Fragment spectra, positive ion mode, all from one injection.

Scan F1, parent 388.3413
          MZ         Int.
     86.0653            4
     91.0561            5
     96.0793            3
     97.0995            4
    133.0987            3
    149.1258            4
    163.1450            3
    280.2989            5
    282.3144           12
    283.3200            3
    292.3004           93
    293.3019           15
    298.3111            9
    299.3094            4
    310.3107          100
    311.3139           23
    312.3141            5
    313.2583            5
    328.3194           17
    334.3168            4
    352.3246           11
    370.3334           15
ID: Composition C22H46NO4+; not identified further. This scan alone may not settle the call. Retention 7.3 min.
Assigned peaks: 280.2989 C19H38N+ | 282.3144 C19H40N+ | 292.3004 C20H38N+ | 298.3111 C19H40NO+ | 310.3107 C20H40NO+ | 328.3194 C20H42NO2+

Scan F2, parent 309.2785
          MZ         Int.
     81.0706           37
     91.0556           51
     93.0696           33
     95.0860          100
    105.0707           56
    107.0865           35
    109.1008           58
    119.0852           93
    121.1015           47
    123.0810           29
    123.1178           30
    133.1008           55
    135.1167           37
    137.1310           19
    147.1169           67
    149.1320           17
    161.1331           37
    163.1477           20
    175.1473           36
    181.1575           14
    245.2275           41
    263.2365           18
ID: Likely the lipid FA 18:2 ethyl ester (C20H36O2, [M+H]+). Retention 7.9 min.
Assigned peaks: 81.0706 C6H9+ | 93.0696 C7H9+ | 95.0860 C7H11+ | 105.0707 C8H9+ | 107.0865 C8H11+ | 109.1008 C8H13+ | 119.0852 C9H11+ | 121.1015 C9H13+ | 123.0810 C8H11O+ | 123.1178 C9H15+ | 133.1008 C10H13+ | 135.1167 C10H15+ | 147.1169 C11H15+ | 149.1320 C11H17+ | 161.1331 C12H17+ | 163.1477 C12H19+ | 263.2365 C18H31O+

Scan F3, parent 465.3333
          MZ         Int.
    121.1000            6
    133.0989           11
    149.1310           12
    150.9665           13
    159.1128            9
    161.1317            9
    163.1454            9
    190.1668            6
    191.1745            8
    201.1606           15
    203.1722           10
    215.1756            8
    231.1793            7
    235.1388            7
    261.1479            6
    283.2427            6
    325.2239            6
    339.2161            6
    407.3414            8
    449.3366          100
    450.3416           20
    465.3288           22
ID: Tentative composition C29H46NaO3+. Retention 8.4 min.

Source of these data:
Organism or sample type: Mus musculus
Acquired on: impact
Study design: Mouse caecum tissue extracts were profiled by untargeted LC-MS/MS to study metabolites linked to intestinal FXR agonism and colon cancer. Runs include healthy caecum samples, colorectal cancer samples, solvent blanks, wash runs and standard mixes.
Material: caecum tissue
Health: healthy
Method: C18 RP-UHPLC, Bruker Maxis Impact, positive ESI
Extract: methanol-water (1:1)
Study: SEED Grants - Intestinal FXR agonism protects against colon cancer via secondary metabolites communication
Keywords: SEED Grants, Mouse, GNPS, Metabolomics
MassIVE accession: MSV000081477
